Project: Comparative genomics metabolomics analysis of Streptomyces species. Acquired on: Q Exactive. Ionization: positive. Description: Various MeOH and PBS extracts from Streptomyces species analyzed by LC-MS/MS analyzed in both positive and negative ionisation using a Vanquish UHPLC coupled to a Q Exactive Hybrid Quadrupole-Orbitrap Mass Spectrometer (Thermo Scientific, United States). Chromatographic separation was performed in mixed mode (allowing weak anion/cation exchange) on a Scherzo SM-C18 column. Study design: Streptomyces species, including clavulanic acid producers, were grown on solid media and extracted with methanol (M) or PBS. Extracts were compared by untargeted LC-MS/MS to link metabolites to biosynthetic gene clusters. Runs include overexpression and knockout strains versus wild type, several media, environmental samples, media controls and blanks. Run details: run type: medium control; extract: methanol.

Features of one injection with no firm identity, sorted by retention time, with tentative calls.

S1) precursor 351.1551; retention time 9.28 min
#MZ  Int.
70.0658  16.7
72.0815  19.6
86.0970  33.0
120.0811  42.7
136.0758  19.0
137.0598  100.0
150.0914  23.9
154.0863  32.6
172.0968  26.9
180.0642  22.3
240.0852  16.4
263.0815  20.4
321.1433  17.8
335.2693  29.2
Best ion formula, uncertain: C17H23N2O6+. Estimated probability 0.63.
Assigned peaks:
263.0815: C16H11N2O2+ (CH12O4 lost)
172.0968: C8H14NO3+
154.0863: C8H12NO2+
150.0914: C9H12NO+
137.0598: C8H9O2+
136.0758: C8H10NO+
120.0811: C8H10N+
86.0970: C5H12N+
72.0815: C4H10N+
70.0658: C4H8N+

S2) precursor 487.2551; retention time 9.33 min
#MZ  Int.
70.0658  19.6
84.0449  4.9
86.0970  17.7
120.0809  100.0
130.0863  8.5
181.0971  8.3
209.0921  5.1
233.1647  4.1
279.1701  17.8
Ion C25H35N4O6+, likely [M+H]+ of C25H34N4O6; structure open. Estimated probability 0.75.
Assigned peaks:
279.1701: C15H23N2O3+
233.1647: C14H21N2O+
209.0921: C10H13N2O3+
181.0971: C9H13N2O2+
130.0863: C6H12NO2+
120.0809: C8H10N+
86.0970: C5H12N+
84.0449: C4H6NO+
70.0658: C4H8N+

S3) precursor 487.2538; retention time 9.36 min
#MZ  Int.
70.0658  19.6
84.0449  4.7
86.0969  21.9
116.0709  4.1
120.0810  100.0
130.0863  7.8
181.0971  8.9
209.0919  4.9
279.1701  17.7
Ion C25H35N4O6+, likely [M+H]+ of C25H34N4O6; structure open. Estimated probability 0.75.
Assigned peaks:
279.1701: C15H23N2O3+
209.0919: C10H13N2O3+
181.0971: C9H13N2O2+
130.0863: C6H12NO2+
120.0810: C8H10N+
116.0709: C5H10NO2+
86.0969: C5H12N+
84.0449: C4H6NO+
70.0658: C4H8N+

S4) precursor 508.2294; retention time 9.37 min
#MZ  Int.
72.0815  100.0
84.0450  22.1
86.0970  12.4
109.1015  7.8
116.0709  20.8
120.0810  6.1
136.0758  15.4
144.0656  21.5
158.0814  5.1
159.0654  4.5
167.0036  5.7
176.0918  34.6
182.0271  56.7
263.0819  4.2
Small ions: 158.0814 C7H12NO3+, 144.0656 C6H10NO3+, 136.0758 C8H10NO+, 120.0810 C8H10N+, 116.0709 C5H10NO2+, 109.1015 C8H13+, 86.0970 C5H12N+, 84.0450 C4H6NO+. Often a marker: 136.0758 (tyrosine immonium), 84.0450 (glutamate or glutamine fragment); isomers are possible.

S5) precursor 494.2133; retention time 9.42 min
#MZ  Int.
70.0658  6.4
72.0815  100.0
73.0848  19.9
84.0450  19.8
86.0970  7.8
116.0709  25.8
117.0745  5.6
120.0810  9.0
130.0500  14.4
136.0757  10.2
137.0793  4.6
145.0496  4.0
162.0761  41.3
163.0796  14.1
Small ions: 162.0761 C6H12NO4+, 136.0757 C8H10NO+, 130.0500 C5H8NO3+, 120.0810 C8H10N+, 116.0709 C5H10NO2+, 86.0970 C5H12N+, 84.0450 C4H6NO+. Often a marker: 84.0450 (glutamate or glutamine fragment); isomers are possible.

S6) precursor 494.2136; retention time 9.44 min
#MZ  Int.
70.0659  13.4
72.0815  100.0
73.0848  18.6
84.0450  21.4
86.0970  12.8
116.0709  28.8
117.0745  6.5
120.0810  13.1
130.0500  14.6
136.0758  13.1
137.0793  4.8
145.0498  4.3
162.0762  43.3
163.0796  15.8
Small ions: 162.0762 C6H12NO4+, 136.0758 C8H10NO+, 130.0500 C5H8NO3+, 120.0810 C8H10N+, 116.0709 C5H10NO2+, 86.0970 C5H12N+, 84.0450 C4H6NO+. Often a marker: 84.0450 (glutamate or glutamine fragment); isomers are possible.

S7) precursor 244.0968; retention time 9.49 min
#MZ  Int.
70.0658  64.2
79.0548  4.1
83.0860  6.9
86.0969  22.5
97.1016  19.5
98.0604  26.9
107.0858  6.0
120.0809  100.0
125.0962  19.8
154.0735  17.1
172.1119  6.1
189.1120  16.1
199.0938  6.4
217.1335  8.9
Best ion formula, uncertain: C14H14NO3+. This ion alone may not settle the call. Estimated probability 0.77.
Assigned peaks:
172.1119: C12H14N+ (C2O3 lost)
120.0809: C8H10N+
107.0858: C8H11+
98.0604: C5H8NO+
79.0548: C6H7+
70.0658: C4H8N+

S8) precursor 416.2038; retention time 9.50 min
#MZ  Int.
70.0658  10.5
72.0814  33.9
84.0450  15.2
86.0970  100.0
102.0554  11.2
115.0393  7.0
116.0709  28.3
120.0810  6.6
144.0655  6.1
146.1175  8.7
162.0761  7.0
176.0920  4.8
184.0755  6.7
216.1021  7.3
Small ions: 162.0761 C6H12NO4+, 146.1175 C7H16NO2+, 144.0655 C6H10NO3+, 120.0810 C8H10N+, 116.0709 C5H10NO2+, 115.0393 C5H7O3+, 102.0554 C4H8NO2+, 86.0970 C5H12N+, 84.0450 C4H6NO+. Often a marker: 84.0450 (glutamate or glutamine fragment); isomers are possible.
